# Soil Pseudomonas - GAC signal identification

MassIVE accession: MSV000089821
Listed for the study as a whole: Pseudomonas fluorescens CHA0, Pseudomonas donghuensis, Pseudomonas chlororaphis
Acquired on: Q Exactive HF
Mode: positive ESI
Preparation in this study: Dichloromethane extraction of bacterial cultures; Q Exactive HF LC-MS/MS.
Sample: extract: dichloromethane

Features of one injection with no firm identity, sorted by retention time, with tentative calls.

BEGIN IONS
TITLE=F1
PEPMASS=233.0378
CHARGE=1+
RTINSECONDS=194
105.034 100 C7H5O+
194.942 5
219.915 13
233.037 8 C11H9N2O2S+ (precursor)
END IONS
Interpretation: Likely formula C11H8N2O2S ([M+H]+, ion C11H9N2O2S+). Confidence 0.81.

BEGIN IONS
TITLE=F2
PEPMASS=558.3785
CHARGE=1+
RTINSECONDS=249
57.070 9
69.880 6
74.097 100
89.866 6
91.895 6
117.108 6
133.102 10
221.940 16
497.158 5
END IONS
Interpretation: Ranked ion formulas (unconfirmed): C33H52NO6+, score 0.57. If C33H52NO6+: main product ions: 133.102 C10H13+, 74.097 C4H12N+, 57.070 C4H9+. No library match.

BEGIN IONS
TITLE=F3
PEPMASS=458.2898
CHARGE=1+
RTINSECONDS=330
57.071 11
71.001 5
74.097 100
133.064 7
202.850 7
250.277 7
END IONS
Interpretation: Ranked ion formulas (unconfirmed): C27H40NO5+, score 0.51. If C27H40NO5+: fragments: 133.064 C9H9O+, 74.097 C4H12N+, 57.071 C4H9+. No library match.

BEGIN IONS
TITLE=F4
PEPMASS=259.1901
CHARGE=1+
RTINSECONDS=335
55.055 13 C4H7+
57.070 26 C4H9+
71.086 4
83.049 17 C5H7O+
91.055 5 C7H7+
101.060 87 C5H9O2+
111.044 100 C6H7O2+
129.055 89 C6H9O3+
129.070 15 C10H9+
133.101 30 C10H13+
143.084 7
147.065 33 C6H11O4+
171.117 8 C13H15+ (CH12O4 lost)
178.231 4
185.117 16 C10H17O3+ (C4H10O lost)
213.164 5
236.116 4
241.158 45
END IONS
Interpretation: [M+H]+ of C14H26O4; probably Mono(2-ethylhexyl) adipate, CCCCC(CC)COC(=O)CCCCC(=O)O or a near isomer. Class: Fatty Acyls. Confidence 0.80.
Structure candidates for C14H26O4 [M+H]+, most likely first: Mono(2-ethylhexyl) adipate, CCCCC(CC)COC(=O)CCCCC(=O)O: 0.39 | Diisobutyl adipate, CC(C)COC(=O)CCCCC(=O)OCC(C)C: 0.04 | none of these: 0.57

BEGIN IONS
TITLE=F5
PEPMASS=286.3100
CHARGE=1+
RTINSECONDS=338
57.071 100 C4H9+
69.070 7 C5H9+
71.086 71 C5H11+
85.102 38 C6H13+
95.129 6
153.003 8
155.019 12
156.021 7
171.014 54
172.013 39
238.098 14
244.262 8
286.310 68 C18H40NO+ (precursor)
END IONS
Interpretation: Best ion formula, uncertain: C18H40NO+. This ion alone may not settle the call. Confidence 0.75.

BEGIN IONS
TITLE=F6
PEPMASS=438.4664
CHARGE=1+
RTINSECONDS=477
57.070 15 C4H9+
71.086 8 C5H11+
85.101 6 C6H13+
214.217 5 C13H28NO+
241.949 5
248.953 5
256.262 13
303.318 7
438.467 100 C29H60NO+ (precursor)
END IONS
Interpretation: Likely formula C29H59NO ([M+H]+, ion C29H60NO+). Confidence 0.85.
